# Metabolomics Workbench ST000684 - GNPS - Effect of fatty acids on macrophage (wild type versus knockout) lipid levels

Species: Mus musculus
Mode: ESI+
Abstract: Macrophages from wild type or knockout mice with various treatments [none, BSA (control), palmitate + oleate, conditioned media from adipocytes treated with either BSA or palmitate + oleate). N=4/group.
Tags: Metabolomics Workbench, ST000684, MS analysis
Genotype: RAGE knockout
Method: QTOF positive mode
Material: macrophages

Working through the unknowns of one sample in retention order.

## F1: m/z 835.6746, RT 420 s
very strong, above 60% of base peak: m/z 184.0727 [C5H15NO4P+]
strong, 25-60%: m/z 494.3037 [C27H45NO5P+]
medium, 5-25%: m/z 651.5327,652.5355,734.5548,762.6009,776.5350
weak, below 5%: m/z 185.0744,611.5383,630.5480,748.6162,775.5361
Interpretation: A weak lead: SM 44:5;O2, C49H91N2O6P, [M+H]+. This scan alone may not settle the call. (p = 0.65)

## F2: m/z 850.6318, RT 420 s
very strong, above 60% of base peak: m/z 850.6324 [C49H89NO8P+ precursor]
medium, 5-25%: m/z 184.0731 [C5H15NO4P+],763.6022,790.5037
weak, below 5%: m/z 371.2237,551.5002 [C35H67O4+],577.5150,651.5352,747.4611,762.5997,768.5888 [C44H83NO7P+],791.5009
Interpretation: Ion formula probably C49H89NO8P+. (p = 0.87)

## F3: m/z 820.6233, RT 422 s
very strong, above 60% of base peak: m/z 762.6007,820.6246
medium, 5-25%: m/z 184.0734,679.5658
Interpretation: Ion formula probably C48H87NO7P+. This scan alone may not settle the call.

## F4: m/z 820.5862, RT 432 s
very strong, above 60% of base peak: m/z 679.5667 [C45H75O4+]
strong, 25-60%: m/z 762.6052
medium, 5-25%: m/z 184.0727 [C5H15NO4P+]
weak, below 5%: m/z 341.3091,635.5865,680.5698,761.5389
Interpretation: Ion formula probably C47H83NO8P+. Likely class: Glycerophospholipids. (p = 0.88)

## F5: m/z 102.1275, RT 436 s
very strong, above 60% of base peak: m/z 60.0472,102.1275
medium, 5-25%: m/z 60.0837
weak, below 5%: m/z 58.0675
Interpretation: Ion formula probably C6H16N+.

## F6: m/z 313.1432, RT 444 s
very strong, above 60% of base peak: m/z 91.0549 [C7H7+],149.0237 [C8H5O3+]
strong, 25-60%: m/z 313.1452 [C19H21O4+ precursor]
medium, 5-25%: m/z 205.0860 [C12H13O3+]
weak, below 5%: m/z 57.0733,65.0437,83.0859,239.0713
Interpretation: [M+H]+ of C19H20O4; probably Benzyl butyl phthalate, CCCCOC(=O)c1ccccc1C(=O)OCc1ccccc1 or a near isomer. Likely class: Benzene and substituted derivatives. (p = 0.81).
Chance of each structure for C19H20O4 [M+H]+: Benzyl butyl phthalate, CCCCOC(=O)c1ccccc1C(=O)OCc1ccccc1 (0.45) | not listed (0.55)

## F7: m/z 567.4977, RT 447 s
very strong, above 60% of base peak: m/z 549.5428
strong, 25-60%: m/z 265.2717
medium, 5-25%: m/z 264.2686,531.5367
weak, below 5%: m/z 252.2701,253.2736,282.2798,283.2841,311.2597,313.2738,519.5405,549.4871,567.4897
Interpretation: Ion formula C35H67O5+; adduct and structure open. Some main peaks are unassigned, so the spectrum may be mixed.

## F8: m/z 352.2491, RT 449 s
very strong, above 60% of base peak: m/z 74.0973 [C4H12N+],352.2462 [C20H34NO4+ precursor]
medium, 5-25%: m/z 59.0614,251.1326,335.2781
weak, below 5%: m/z 86.0999,127.0878,279.1015
Interpretation: Ion formula C20H34NO4+; adduct and structure open. This scan alone may not settle the call. (p = 0.92)

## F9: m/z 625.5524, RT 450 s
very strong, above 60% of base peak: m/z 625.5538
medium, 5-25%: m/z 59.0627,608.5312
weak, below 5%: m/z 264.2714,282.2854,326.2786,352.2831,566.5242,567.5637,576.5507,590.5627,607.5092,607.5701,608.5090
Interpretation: Ion formula probably C37H73N2O5+.

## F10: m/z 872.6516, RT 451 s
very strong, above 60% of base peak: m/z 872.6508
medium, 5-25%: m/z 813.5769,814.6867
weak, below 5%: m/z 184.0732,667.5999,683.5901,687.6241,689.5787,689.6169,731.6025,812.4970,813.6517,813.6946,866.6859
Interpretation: Ion formula C50H92NNaO7P+; adduct and structure open.

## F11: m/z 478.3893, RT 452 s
very strong, above 60% of base peak: m/z 88.1131 [C5H14N+],478.3905 [C29H52NO4+ precursor]
weak, below 5%: m/z 418.3604
Interpretation: Ion formula C29H52NO4+; adduct and structure open. Likely class: Steroids and steroid derivatives. This scan alone may not settle the call. (p = 0.93)

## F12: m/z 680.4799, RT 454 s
very strong, above 60% of base peak: m/z 663.4531 [C42H64O4P+]
strong, 25-60%: m/z 607.3911 [C38H56O4P+]
medium, 5-25%: m/z 495.2660 [C30H40O4P+],551.3279 [C34H48O4P+],680.4806 [C42H67NO4P+ precursor]
weak, below 5%: m/z 439.2047 [C26H32O4P+]
Interpretation: [M+NH4]+ of C42H63O4P; best candidate, uncertain: Tris(2,4-di-tert-butylphenyl)phosphate, CC(C)(C)c1ccc(OP(=O)(Oc2ccc(C(C)(C)C)cc2C(C)(C)C)Oc2ccc(C(C)(C)C)cc2C(C)(C)C)c(C(C)(C)C)c1. (p = 0.50).
Chance of each structure for C42H63O4P [M+NH4]+: Tris(2,4-di-tert-butylphenyl)phosphate, CC(C)(C)c1ccc(OP(=O)(Oc2ccc(C(C)(C)C)cc2C(C)(C)C)Oc2ccc(C(C)(C)C)cc2C(C)(C)C)c(C(C)(C)C)c1 (0.50) | tris(3,5-ditert-butylphenyl) phosphate, CC(C)(C)c1cc(OP(=O)(Oc2cc(C(C)(C)C)cc(C(C)(C)C)c2)Oc2cc(C(C)(C)C)cc(C(C)(C)C)c2)cc(C(C)(C)C)c1 (0.04) | not listed (0.46)

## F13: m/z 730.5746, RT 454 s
very strong, above 60% of base peak: m/z 730.5756 [C41H81NO7P+ precursor]
strong, 25-60%: m/z 339.2898 [C21H39O3+],392.2935
medium, 5-25%: m/z 367.3201 [C23H43O3+],589.5569 [C39H73O3+]
weak, below 5%: m/z 294.3162,307.2979 [C21H39O+],341.3067,364.2611,462.2986 [C23H45NO6P+],712.5649 [C41H79NO6P+]
Interpretation: A weak lead: PE O-36:2, C41H80NO7P, [M+H]+. (p = 0.54)

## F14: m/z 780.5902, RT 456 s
very strong, above 60% of base peak: m/z 389.3058 [C25H41O3+],780.5903 [C45H83NO7P+ precursor]
strong, 25-60%: m/z 392.2930,639.5732 [C43H75O3+]
medium, 5-25%: m/z 512.3149 [C27H47NO6P+]
weak, below 5%: m/z 294.3166,307.2982 [C21H39O+],762.5822 [C45H81NO6P+]
Interpretation: A weak lead: PE O-40:5, C45H82NO7P, [M+H]+. (p = 0.52)

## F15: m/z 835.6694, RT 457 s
very strong, above 60% of base peak: m/z 835.6661 [C47H93N2NaO6P+ precursor]
medium, 5-25%: m/z 652.6007,776.5936 [C44H84NNaO6P+]
weak, below 5%: m/z 833.0004
Interpretation: Likely the lipid SM 42:2;O2 (C47H93N2O6P, [M+Na]+). (p = 0.78)

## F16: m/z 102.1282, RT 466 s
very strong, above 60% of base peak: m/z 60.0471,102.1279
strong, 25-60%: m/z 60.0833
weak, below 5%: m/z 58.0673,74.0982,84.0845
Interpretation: Ion formula probably C6H16N+.

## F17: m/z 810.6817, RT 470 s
very strong, above 60% of base peak: m/z 792.6701 [C48H90NO7+]
strong, 25-60%: m/z 630.6180 [C42H80NO2+],810.6804 [C48H92NO8+ precursor]
medium, 5-25%: m/z 264.2680 [C18H34N+],612.6083 [C42H78NO+],648.6297 [C42H82NO3+]
weak, below 5%: m/z 252.2683,282.2789,600.6089,614.6225 [C42H80NO+],793.6700
Interpretation: A weak lead: HexCer 42:2;O2, C48H91NO8, [M+H]+. (p = 0.55)

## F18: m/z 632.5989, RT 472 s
very strong, above 60% of base peak: m/z 614.5860 [C41H76NO2+]
medium, 5-25%: m/z 250.2526 [C17H32N+],262.2524 [C18H32N+],264.2686 [C18H34N+],265.2707,596.5767 [C41H74NO+],615.5371
weak, below 5%: m/z 248.2371,266.2726,268.2613,280.2627,597.5258
Interpretation: Likely formula C41H77NO3 ([M+H]+, ion C41H78NO3+). Likely class: Sphingolipids. (p = 0.98)

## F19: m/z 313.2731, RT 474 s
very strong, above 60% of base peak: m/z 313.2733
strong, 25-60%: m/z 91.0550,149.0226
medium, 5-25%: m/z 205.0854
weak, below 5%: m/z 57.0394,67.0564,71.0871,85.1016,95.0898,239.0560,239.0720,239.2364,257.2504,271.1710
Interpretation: Ion formula C19H37O3+; adduct and structure open. This scan alone may not settle the call.

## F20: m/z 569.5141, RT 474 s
very strong, above 60% of base peak: m/z 551.4987 [C35H67O4+]
strong, 25-60%: m/z 313.2731 [C19H37O3+]
medium, 5-25%: m/z 312.2476,341.3088,569.5109 [C35H69O5+ precursor]
weak, below 5%: m/z 256.2691,285.2535,311.2632,552.5339,552.5671
Interpretation: Ion formula probably C35H69O5+.

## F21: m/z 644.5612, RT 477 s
very strong, above 60% of base peak: m/z 387.2896 [C25H39O3+],644.5607 [C41H74NO4+ precursor]
medium, 5-25%: m/z 240.2679 [C16H34N+],361.2717 [C23H37O3+],609.5228 [C41H69O3+],627.5334 [C41H71O4+]
weak, below 5%: m/z 293.2251,311.2361 [C22H31O+],385.2747,389.3070
Interpretation: Ion formula probably C41H74NO4+.

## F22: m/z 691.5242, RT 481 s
very strong, above 60% of base peak: m/z 413.2654
strong, 25-60%: m/z 301.1406 [C16H22NaO4+],691.5273 [C43H72NaO5+ precursor]
medium, 5-25%: m/z 628.5959
Interpretation: Ion formula probably C43H72NaO5+.

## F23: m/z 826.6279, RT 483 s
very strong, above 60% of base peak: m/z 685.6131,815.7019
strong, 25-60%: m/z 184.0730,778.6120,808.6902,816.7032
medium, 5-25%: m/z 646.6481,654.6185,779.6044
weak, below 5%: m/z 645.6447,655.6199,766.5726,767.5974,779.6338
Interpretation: Ion formula probably C47H89NO8P+.

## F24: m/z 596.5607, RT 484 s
very strong, above 60% of base peak: m/z 561.5241 [C37H69O3+],579.5367 [C37H71O4+]
strong, 25-60%: m/z 311.2566 [C19H35O3+],337.2751,578.5871
medium, 5-25%: m/z 263.2381 [C18H31O+],313.2714 [C19H37O3+],561.4901,566.9135,596.5682
weak, below 5%: m/z 111.1206,312.3326,339.2920,561.5928
Interpretation: Ion formula probably C37H74NO4+.

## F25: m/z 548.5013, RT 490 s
very strong, above 60% of base peak: m/z 419.3530 [C27H47O3+],475.4146 [C31H55O3+],548.5050 [C35H66NO3+ precursor]
strong, 25-60%: m/z 149.0593 [C9H9O2+]
medium, 5-25%: m/z 107.0493 [C7H7O+],163.1110 [C11H15O+],167.0692 [C9H11O3+],531.4771 [C35H63O3+]
weak, below 5%: m/z 205.1225,219.1769,531.3732
Interpretation: [M+NH4]+ of C35H62O3; probably Irganox 1076, CCCCCCCCCCCCCCCCCCOC(=O)CCc1cc(C(C)(C)C)c(O)c(C(C)(C)C)c1 or a near isomer. Likely class: Fatty Acyls. (p = 0.77).
Chance of each structure for C35H62O3 [M+NH4]+: Irganox 1076, CCCCCCCCCCCCCCCCCCOC(=O)CCc1cc(C(C)(C)C)c(O)c(C(C)(C)C)c1 (0.77) | octadecyl 3-(2,3-ditert-butyl-4-hydroxyphenyl)propanoate, CCCCCCCCCCCCCCCCCCOC(=O)CCc1ccc(O)c(C(C)(C)C)c1C(C)(C)C (0.03) | not listed (0.20)

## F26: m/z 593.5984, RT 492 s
very strong, above 60% of base peak: m/z 593.5979 [C38H77N2O2+ precursor]
strong, 25-60%: m/z 310.3098 [C20H40NO+]
medium, 5-25%: m/z 309.3259 [C20H41N2+],327.3368 [C20H43N2O+]
weak, below 5%: m/z 338.3417,575.5507,575.5867
Interpretation: [M+H]+ of C38H76N2O2; probably CCCCCCCCCCCCCCCCCC(=O)NCCNC(=O)CCCCCCCCCCCCCCCCC or a near isomer. Likely class: Fatty Acyls. (p = 0.75).
Chance of each structure for C38H76N2O2 [M+H]+: CCCCCCCCCCCCCCCCCC(=O)NCCNC(=O)CCCCCCCCCCCCCCCCC (0.75) | not listed (0.25)

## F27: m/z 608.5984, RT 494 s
very strong, above 60% of base peak: m/z 590.5864 [C39H76NO2+]
strong, 25-60%: m/z 250.2528 [C17H32N+],608.6003 [C39H78NO3+ precursor]
medium, 5-25%: m/z 236.2377 [C16H30N+],264.2671 [C18H34N+],572.5779 [C39H74NO+]
weak, below 5%: m/z 238.2540,268.2638,591.5978
Interpretation: A weak lead: Cer 39:1;O2, C39H77NO3, [M+H]+. (p = 0.60)

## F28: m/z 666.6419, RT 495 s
very strong, above 60% of base peak: m/z 666.6404 [C42H84NO4+ precursor]
medium, 5-25%: m/z 551.5044 [C35H67O4+],631.5585,648.6296 [C42H82NO3+]
weak, below 5%: m/z 59.0629,264.2689 [C18H34N+],282.2775 [C18H36NO+],300.2897 [C18H38NO2+],341.3063 [C21H41O3+],342.3095,343.3129,364.2936,365.2942,649.5722
Interpretation: A weak lead: Cer 42:1;O3, C42H83NO4, [M+H]+. (p = 0.52)

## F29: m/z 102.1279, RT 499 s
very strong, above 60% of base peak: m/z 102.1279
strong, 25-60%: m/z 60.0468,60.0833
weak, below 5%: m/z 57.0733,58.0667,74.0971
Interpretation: Ion formula probably C6H16N+.
